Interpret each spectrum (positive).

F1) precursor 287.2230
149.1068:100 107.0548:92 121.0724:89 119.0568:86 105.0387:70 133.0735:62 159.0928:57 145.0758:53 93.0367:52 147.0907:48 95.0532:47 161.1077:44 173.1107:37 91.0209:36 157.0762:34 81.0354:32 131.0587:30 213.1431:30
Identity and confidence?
Small ions: 161.1077 C10H13N2+, 157.0762 C10H9N2+, 149.1068 C9H13N2+, 145.0758 C9H9N2+. Formula: undetermined. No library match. tR 402 s.

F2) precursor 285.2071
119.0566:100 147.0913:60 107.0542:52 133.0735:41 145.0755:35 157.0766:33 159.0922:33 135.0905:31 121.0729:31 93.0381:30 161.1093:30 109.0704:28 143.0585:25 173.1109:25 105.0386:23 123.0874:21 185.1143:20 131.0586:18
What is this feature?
Small ions: 159.0922 C10H11N2+, 157.0766 C10H9N2+, 145.0755 C9H9N2+. Commonly read as 159.0922 (tryptophan immonium), though other structures fit. Formula: undetermined. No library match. tR 476 s.

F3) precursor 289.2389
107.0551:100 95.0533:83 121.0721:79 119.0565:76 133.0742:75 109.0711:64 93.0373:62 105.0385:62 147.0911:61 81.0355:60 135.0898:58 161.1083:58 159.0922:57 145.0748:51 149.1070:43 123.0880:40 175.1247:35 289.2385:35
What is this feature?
Small ions: 159.0922 C10H11N2+, 149.1070 C9H13N2+. Commonly read as 159.0922 (tryptophan immonium), though other structures fit. Formula: undetermined. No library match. tR 452 s.

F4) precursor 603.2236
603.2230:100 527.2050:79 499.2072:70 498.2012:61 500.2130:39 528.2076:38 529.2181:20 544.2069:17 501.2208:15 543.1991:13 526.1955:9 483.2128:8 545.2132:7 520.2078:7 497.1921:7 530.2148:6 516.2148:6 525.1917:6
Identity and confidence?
Ranked ion formulas (unconfirmed): C33H30F3N4O4+ (score 0.08, explains 100%). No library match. tR 432 s.

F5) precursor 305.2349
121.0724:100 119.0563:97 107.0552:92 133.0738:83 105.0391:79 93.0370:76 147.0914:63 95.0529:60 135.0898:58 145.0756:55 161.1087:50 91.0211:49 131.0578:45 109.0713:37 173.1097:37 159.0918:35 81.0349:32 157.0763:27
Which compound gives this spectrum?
Small ions: 159.0918 C10H11N2+, 145.0756 C9H9N2+. Commonly read as 159.0918 (tryptophan immonium), though other structures fit. Formula: undetermined. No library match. tR 434 s.

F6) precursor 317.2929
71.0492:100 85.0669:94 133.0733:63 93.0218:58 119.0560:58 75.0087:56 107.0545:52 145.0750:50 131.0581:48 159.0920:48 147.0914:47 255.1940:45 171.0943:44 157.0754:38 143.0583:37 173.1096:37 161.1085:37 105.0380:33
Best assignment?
Small ions: 71.0492 C4H7O+. Formula: undetermined. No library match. tR 392 s.

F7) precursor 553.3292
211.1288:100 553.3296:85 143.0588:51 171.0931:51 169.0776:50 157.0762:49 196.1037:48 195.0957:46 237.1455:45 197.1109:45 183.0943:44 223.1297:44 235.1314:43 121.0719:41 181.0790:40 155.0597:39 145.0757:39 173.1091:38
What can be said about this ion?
Small ions: 157.0762 C10H9N2+, 145.0757 C9H9N2+. Formula: undetermined. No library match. tR 410 s.

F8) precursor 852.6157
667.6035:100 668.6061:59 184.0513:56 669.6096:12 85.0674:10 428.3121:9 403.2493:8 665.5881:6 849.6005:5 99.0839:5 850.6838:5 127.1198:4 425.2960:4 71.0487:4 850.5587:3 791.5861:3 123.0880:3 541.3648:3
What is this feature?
Ion formula probably C48H87NO9P+. Estimated probability 0.52. tR 484 s.
Peak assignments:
  667.6035: C45H79O3+
  665.5881: C45H77O3+
  428.3121: C20H47NO6P+
  403.2493: C24H35O5+

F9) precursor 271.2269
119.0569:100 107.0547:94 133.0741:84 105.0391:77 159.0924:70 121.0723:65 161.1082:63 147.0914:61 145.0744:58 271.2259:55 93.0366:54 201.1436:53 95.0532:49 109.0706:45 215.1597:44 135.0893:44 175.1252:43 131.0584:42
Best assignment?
Formula: undetermined. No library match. tR 417 s.

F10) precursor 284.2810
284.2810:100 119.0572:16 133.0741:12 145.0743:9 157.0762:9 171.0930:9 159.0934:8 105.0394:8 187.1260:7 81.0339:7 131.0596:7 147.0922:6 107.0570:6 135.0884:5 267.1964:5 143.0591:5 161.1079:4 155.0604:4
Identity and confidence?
Small ions: 81.0339 C5H5O+. Formula: undetermined. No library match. tR 481 s.

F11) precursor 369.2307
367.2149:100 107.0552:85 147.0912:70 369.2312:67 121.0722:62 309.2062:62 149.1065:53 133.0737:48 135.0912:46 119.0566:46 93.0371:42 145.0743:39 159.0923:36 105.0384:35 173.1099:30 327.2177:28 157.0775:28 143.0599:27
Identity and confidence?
Small ions: 143.0599 C9H7N2+, 135.0912 C8H11N2+. Formula: undetermined. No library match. tR 403 s.

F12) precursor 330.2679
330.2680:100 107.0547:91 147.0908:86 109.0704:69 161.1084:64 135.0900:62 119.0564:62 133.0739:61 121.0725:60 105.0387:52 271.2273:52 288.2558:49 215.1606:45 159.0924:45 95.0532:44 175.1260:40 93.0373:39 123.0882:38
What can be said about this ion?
Precursor loses C2H2O to 288.2558. Formula: undetermined. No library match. tR 453 s.

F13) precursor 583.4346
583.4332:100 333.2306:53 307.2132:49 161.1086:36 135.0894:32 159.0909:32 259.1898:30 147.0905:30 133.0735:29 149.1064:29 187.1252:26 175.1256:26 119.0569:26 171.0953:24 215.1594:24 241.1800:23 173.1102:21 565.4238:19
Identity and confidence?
Precursor loses H2O to 565.4238. Formula: undetermined. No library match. tR 466 s.

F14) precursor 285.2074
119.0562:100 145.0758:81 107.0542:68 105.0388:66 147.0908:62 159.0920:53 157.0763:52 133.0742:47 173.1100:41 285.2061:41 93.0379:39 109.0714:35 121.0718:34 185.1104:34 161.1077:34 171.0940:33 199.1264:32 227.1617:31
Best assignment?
Small ions: 161.1077 C10H13N2+, 159.0920 C10H11N2+, 157.0763 C10H9N2+, 145.0758 C9H9N2+. Commonly read as 159.0920 (tryptophan immonium), though other structures fit. Formula: undetermined. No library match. tR 424 s.

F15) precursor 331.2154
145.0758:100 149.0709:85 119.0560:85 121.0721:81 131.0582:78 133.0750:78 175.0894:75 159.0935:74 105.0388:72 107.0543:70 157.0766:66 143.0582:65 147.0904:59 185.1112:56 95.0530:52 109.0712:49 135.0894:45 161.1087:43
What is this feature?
Small ions: 157.0766 C10H9N2+, 145.0758 C9H9N2+. Formula: undetermined. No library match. tR 393 s.

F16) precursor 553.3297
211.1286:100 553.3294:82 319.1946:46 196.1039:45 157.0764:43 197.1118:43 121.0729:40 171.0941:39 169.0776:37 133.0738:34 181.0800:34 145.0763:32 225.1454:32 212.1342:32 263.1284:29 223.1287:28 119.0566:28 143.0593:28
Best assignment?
Small ions: 157.0764 C10H9N2+, 145.0763 C9H9N2+. Formula: undetermined. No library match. tR 435 s.

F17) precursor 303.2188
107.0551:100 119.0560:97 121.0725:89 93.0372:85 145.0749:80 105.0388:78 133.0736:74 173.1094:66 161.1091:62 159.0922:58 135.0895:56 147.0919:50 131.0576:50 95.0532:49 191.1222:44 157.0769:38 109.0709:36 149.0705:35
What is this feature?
Small ions: 159.0922 C10H11N2+. Commonly read as 159.0922 (tryptophan immonium), though other structures fit. Formula: undetermined. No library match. tR 413 s.

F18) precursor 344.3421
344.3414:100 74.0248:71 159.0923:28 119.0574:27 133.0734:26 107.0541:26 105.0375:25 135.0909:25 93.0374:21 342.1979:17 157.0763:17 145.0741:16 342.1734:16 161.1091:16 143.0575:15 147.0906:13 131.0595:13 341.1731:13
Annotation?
Formula: undetermined. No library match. tR 406 s.

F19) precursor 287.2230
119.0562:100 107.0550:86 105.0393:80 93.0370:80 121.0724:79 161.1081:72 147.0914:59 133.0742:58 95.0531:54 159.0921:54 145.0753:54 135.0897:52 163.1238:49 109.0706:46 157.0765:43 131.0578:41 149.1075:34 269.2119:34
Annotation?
Precursor loses H2O to 269.2119. Small ions: 159.0921 C10H11N2+, 157.0765 C10H9N2+, 149.1075 C9H13N2+. Commonly read as 159.0921 (tryptophan immonium), though other structures fit. Formula: undetermined. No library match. tR 445 s.

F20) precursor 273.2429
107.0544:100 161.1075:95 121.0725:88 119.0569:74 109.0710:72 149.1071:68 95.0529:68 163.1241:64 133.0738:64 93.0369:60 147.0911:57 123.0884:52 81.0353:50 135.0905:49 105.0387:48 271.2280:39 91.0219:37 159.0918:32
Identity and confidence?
Formula: undetermined. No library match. tR 447 s.

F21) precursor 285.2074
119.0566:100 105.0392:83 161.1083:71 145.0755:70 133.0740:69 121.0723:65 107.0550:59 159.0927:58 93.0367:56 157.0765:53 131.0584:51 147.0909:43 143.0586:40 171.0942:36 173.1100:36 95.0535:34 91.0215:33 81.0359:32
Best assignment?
Small ions: 157.0765 C10H9N2+, 145.0755 C9H9N2+. Formula: undetermined. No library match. tR 395 s.

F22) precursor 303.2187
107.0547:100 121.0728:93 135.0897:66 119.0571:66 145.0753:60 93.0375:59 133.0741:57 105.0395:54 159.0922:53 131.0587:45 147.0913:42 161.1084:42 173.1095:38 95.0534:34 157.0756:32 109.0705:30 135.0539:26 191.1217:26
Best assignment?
Small ions: 159.0922 C10H11N2+, 157.0756 C10H9N2+. Commonly read as 159.0922 (tryptophan immonium), though other structures fit. Formula: undetermined. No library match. tR 455 s.

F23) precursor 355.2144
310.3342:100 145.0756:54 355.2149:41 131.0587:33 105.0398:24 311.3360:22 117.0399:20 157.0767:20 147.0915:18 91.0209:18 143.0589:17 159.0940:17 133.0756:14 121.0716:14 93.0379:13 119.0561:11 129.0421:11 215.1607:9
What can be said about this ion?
Small ions: 145.0756 C9H9N2+, 133.0756 C8H9N2+. Formula: undetermined. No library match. tR 398 s.

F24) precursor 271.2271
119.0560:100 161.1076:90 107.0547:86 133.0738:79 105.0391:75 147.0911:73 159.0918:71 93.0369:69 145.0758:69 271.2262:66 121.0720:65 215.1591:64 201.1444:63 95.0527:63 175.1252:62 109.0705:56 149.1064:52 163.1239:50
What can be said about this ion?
Formula: undetermined. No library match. tR 451 s.

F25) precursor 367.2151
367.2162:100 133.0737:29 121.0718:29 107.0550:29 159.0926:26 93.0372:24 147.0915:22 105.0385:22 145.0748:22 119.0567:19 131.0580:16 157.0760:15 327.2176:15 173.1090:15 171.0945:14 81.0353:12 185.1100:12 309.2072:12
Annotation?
Small ions: 157.0760 C10H9N2+. Formula: undetermined. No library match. tR 398 s.

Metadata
The study covers: Sarcophyton glaucum, Sarcophyton trocheliophorum
Instrument: maXis
Method: C18 reverse phase, ESI positive, maXis
Extract: dichloromethane-methanol (1:1)
Study: Sarcophyton coral samples from Palau
Keywords: coral
